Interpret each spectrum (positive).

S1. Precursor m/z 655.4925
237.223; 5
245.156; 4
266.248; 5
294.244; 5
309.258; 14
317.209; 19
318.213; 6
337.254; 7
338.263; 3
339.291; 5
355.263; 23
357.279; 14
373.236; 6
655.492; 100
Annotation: Ion formula probably C39H68NaO6+. RT = 11.0 min.
Annotated peaks: m/z 655.492 C39H68NaO6+ (precursor); m/z 373.236 C21H34NaO4+; m/z 357.279 C22H38NaO2+; m/z 338.263 C24H34O+•; m/z 317.209 C18H30NaO3+; m/z 245.156 C16H21O2+; m/z 237.223 C16H29O+

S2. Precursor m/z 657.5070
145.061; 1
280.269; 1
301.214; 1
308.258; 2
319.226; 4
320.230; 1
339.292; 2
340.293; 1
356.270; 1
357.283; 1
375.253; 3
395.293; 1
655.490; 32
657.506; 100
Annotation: Ion formula probably C39H70NaO6+. This ion alone may not settle the call. RT = 10.8 min

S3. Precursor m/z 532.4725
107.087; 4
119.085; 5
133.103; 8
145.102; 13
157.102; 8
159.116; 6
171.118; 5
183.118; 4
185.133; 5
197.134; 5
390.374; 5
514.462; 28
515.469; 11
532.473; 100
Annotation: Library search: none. No formula scored well. Precursor loses H2O to 514.462. Fragments with one fitting formula: 171.118 C13H15+, 157.102 C12H13+, 145.102 C11H13+, 119.085 C9H11+, 107.087 C8H11+. RT = 11.9 min

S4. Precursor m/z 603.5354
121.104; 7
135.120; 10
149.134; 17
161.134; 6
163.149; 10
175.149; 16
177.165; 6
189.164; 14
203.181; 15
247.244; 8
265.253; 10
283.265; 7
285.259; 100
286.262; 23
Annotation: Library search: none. Candidate ion formulas, none certain: C39H71O4+ (score 0.67, explains 78%). The first would be C39H70O4 as [M+H]+. Assuming C39H71O4+: assigned ions: 285.259 C21H33+, 283.265 C18H35O2+, 265.253 C18H33O+, 247.244 C18H31+, 203.181 C15H23+, 189.164 C14H21+, 177.165 C13H21+, 175.149 C13H19+, 163.149 C12H19+, 161.134 C12H17+, 149.134 C11H17+. RT = 11.2 min

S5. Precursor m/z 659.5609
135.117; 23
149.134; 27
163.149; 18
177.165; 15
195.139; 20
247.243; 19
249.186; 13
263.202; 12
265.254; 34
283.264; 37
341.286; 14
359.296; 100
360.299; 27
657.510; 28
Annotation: C42H75O5+; most likely C42H74O5 as [M+H]+. No structure assigned. Likely class: Steroids and steroid derivatives. Confidence 0.86. RT = 11.2 min.
Annotated peaks: m/z 359.296 C24H39O2+; m/z 341.286 C24H37O+; m/z 283.264 C18H35O2+; m/z 265.254 C18H33O+; m/z 263.202 C17H27O2+; m/z 249.186 C16H25O2+; m/z 247.243 C18H31+; m/z 195.139 C12H19O2+; m/z 177.165 C13H21+; m/z 163.149 C12H19+; m/z 149.134 C11H17+; m/z 135.117 C10H15+

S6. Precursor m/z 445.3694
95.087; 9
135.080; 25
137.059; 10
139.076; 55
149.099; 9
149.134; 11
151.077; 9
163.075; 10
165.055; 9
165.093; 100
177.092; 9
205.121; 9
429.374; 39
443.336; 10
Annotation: Ion formula C29H49O3+; adduct and structure open. RT = 10.7 min

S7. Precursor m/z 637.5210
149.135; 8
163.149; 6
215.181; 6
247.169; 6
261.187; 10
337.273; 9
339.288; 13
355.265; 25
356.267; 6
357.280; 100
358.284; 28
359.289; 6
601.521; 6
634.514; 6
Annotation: Tentatively CCCCCC=CCC=CCCCCCCCC(=O)OC1CCC2(C)C(CCC3C2CC(O)C2(C)C(C(C)CCC(=O)O)CCC32)C1 or a related isomer (C42H70O5, [M+H-H2O]+). Confidence 0.56. RT = 11.0 min.
Chance of each structure for C42H70O5 [M+H-H2O]+: CCCCCC=CCC=CCCCCCCCC(=O)OC1CCC2(C)C(CCC3C2CC(O)C2(C)C(C(C)CCC(=O)O)CCC32)C1 56%; other 44%
Annotated peaks: m/z 357.280 C24H37O2+; m/z 355.265 C24H35O2+; m/z 261.187 C17H25O2+; m/z 215.181 C16H23+; m/z 163.149 C12H19+

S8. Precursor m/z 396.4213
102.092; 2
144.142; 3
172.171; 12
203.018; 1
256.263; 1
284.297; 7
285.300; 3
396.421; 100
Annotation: Tentatively N-octyloctadecanamide, CCCCCCCCCCCCCCCCCC(=O)NCCCCCCCC or a related isomer (C26H53NO, [M+H]+). Confidence 0.52. RT = 10.9 min.
Chance of each structure for C26H53NO [M+H]+: N-octyloctadecanamide, CCCCCCCCCCCCCCCCCC(=O)NCCCCCCCC 13%; N-hexadecyldecanamide, CCCCCCCCCCCCCCCCNC(=O)CCCCCCCCC 12%; 16-methyl-N-octylheptadecanamide, CCCCCCCCNC(=O)CCCCCCCCCCCCCCC(C)C 7%; N,N-dioctyldecanamide, CCCCCCCCCC(=O)N(CCCCCCCC)CCCCCCCC 4%; other 64%
Annotated peaks: m/z 396.421 C26H54NO+ (precursor); m/z 284.297 C18H38NO+ (C8H16 lost); m/z 172.171 C10H22NO+; m/z 102.092 C5H12NO+

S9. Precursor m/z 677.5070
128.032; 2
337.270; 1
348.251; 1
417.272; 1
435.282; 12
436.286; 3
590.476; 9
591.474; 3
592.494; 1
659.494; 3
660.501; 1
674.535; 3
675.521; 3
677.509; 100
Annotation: C37H70N2NaO7+; most likely C37H70N2O7 as [M+Na]+. No structure assigned. RT = 10.8 min

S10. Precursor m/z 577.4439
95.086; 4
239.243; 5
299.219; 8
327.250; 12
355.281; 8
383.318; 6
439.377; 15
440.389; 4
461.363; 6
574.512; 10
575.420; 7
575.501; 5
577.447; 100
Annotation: Ion formula C33H62NaO6+; adduct and structure open. This scan alone may not settle the call. RT = 11.7 min

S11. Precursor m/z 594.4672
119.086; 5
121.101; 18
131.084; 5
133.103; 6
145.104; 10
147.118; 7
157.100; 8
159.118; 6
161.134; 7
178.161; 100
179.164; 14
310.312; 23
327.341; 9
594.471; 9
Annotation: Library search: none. No formula scored well. Fragments with one fitting formula: 161.134 C12H17+, 159.118 C12H15+, 147.118 C11H15+, 133.103 C10H13+, 121.101 C9H13+, 119.086 C9H11+. RT = 11.9 min

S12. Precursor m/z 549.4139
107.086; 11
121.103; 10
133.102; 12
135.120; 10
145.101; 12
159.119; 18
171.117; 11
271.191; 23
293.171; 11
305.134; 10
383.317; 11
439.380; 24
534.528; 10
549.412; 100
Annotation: Ion formula probably C31H58NaO6+. RT = 11.3 min.
Annotated peaks: m/z 549.412 C31H58NaO6+ (precursor); m/z 171.117 C13H15+; m/z 133.102 C10H13+; m/z 107.086 C8H11+

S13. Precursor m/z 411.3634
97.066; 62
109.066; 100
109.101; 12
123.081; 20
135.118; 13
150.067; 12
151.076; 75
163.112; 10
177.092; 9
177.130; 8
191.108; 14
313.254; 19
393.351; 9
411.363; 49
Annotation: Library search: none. No formula scored well. Fragments with one fitting formula: 135.118 C10H15+, 109.101 C8H13+, 109.066 C7H9O+, 97.066 C6H9O+. RT = 10.9 min

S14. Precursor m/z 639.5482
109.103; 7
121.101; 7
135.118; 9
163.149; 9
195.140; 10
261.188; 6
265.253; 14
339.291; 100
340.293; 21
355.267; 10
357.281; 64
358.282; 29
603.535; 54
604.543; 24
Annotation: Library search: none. No formula scored well. Fragments with one fitting formula: 163.149 C12H19+, 135.118 C10H15+. RT = 11.3 min

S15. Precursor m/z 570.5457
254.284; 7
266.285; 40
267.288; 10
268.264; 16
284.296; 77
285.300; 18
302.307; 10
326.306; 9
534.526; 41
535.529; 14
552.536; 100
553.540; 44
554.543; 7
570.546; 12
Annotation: Tentatively the lipid Cer 35:0;O3 (C35H71NO4, [M+H]+). Confidence 0.52. RT = 11.1 min.
Annotated peaks: m/z 570.546 C35H72NO4+ (precursor); m/z 552.536 C35H70NO3+ (H2O lost); m/z 534.526 C35H68NO2+ (2 H2O lost); m/z 326.306 C20H40NO2+; m/z 302.307 C18H40NO2+; m/z 284.296 C18H38NO+; m/z 268.264 C17H34NO+; m/z 266.285 C18H36N+

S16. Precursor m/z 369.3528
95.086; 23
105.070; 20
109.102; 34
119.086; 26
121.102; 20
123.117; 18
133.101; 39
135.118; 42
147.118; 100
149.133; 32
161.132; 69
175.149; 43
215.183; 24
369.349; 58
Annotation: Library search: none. No formula scored well. Fragments with one fitting formula: 149.133 C11H17+, 147.118 C11H15+, 135.118 C10H15+, 133.101 C10H13+, 123.117 C9H15+, 121.102 C9H13+, 119.086 C9H11+, 109.102 C8H13+, 105.070 C8H9+, 95.086 C7H11+. RT = 11.0 min

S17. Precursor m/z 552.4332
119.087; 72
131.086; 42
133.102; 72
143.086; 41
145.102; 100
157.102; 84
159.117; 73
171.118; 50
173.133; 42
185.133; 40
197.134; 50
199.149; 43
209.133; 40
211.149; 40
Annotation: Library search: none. No formula scored well. Fragments with one fitting formula: 173.133 C13H17+, 171.118 C13H15+, 159.117 C12H15+, 157.102 C12H13+, 145.102 C11H13+, 143.086 C11H11+, 133.102 C10H13+, 131.086 C10H11+, 119.087 C9H11+. RT = 10.8 min

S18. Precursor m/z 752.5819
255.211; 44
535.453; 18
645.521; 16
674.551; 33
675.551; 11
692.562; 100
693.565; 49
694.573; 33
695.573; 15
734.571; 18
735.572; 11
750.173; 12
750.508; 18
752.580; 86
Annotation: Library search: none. No formula scored well. Precursor loses H2O to 734.571, C2H4O2 to 692.562. RT = 12.0 min

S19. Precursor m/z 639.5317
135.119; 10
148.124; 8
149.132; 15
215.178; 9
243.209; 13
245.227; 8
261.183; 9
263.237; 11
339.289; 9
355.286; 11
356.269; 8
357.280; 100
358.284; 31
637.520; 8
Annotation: Ion formula probably C42H71O4+. Likely class: Steroids and steroid derivatives. Confidence 0.60. RT = 11.5 min.
Annotated peaks: m/z 357.280 C24H37O2+; m/z 355.286 C21H39O4+; m/z 263.237 C18H31O+; m/z 245.227 C18H29+

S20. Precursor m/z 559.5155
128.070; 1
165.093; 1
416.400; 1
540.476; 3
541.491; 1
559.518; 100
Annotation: Ion formula probably C34H68N2NaO2+. This ion alone may not settle the call. RT = 12.0 min

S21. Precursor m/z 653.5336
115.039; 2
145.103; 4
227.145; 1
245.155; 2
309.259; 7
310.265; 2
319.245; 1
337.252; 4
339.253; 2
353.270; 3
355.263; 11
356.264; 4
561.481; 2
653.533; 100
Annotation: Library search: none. No formula scored well. Fragments with one fitting formula: 145.103 C11H13+. RT = 11.4 min

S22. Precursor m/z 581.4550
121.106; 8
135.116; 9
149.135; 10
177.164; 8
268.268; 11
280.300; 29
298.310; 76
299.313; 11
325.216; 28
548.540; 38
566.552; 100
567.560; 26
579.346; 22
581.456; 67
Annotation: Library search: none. No formula scored well. RT = 11.3 min

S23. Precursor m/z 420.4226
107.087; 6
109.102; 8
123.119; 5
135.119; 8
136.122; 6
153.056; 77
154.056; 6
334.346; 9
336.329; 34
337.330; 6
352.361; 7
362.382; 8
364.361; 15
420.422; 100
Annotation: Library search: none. No formula scored well. Precursor loses C4H8 to 364.361. Fragments with one fitting formula: 109.102 C8H13+, 107.087 C8H11+. RT = 10.7 min

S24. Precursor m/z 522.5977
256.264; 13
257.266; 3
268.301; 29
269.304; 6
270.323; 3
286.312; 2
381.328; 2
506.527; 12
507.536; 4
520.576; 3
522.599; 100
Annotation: Ion formula C36H76N+; adduct and structure open. This scan alone may not settle the call. RT = 12.2 min

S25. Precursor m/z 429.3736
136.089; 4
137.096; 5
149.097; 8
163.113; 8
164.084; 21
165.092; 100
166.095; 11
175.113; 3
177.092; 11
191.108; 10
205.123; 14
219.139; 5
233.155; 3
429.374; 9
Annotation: C29H49O2+; most likely C29H48O2 as [M+H]+. No structure assigned. Confidence 0.74. RT = 11.1 min.
Chance of each structure for C29H48O2 [M+H]+: C=C(C)CCCC(C)CCCC(C)CCCC1(C)CCc2c(C)c(O)c(C)c(C)c2O1 30%; C=C(C)C(CCC(C)CCCC(C)C)CCC1(C)CCc2c(C)c(O)c(C)c(C)c2O1 3%; other 67%
Annotated peaks: m/z 429.374 C29H49O2+ (precursor); m/z 219.139 C14H19O2+; m/z 205.123 C13H17O2+; m/z 191.108 C12H15O2+; m/z 177.092 C11H13O2+; m/z 165.092 C10H13O2+; m/z 164.084 C10H12O2+•; m/z 163.113 C11H15O+; m/z 149.097 C10H13O+; m/z 137.096 C9H13O+

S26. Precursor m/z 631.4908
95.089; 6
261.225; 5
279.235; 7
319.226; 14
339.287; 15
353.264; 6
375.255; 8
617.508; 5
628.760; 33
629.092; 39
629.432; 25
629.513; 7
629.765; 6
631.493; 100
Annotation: Ion formula probably C37H68NaO6+. RT = 11.2 min

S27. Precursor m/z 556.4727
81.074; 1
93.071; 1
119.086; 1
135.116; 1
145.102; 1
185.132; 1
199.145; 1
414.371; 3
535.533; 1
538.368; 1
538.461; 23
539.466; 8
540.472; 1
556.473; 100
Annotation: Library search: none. No formula scored well. Fragments with one fitting formula: 119.086 C9H11+, 93.071 C7H9+. RT = 11.4 min

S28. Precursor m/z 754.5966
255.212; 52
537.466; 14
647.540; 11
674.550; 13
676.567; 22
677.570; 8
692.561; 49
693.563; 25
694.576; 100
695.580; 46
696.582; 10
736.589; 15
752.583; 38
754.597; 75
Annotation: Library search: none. No formula scored well. Precursor loses H2O to 736.589, C2H4O2 to 694.576. RT = 13.1 min

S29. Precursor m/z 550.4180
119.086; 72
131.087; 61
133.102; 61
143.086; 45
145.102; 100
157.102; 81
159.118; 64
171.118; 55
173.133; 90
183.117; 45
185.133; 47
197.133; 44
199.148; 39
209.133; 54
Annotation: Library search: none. No formula scored well. Fragments with one fitting formula: 173.133 C13H17+, 171.118 C13H15+, 159.118 C12H15+, 157.102 C12H13+, 145.102 C11H13+, 143.086 C11H11+, 133.102 C10H13+, 131.087 C10H11+, 119.086 C9H11+. RT = 10.8 min

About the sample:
Source given for the study: food metagenome
Acquired on: maXis
Preparation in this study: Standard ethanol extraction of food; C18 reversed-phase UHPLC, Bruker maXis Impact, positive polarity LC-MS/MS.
Study design: Untargeted LC-MS/MS metabolomics of a plate of diverse complex food samples from the Global FoodOmics project. Each run is a different food item extracted with ethanol; no treatment comparison is designed.
Material: food
Extract: ethanol
Method: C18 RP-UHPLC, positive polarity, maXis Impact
Data set: GFOP - Food - Plate9 complex
Keywords: Global FoodOmics, GFOP, food, complex, metabolome, microbiome
Accession: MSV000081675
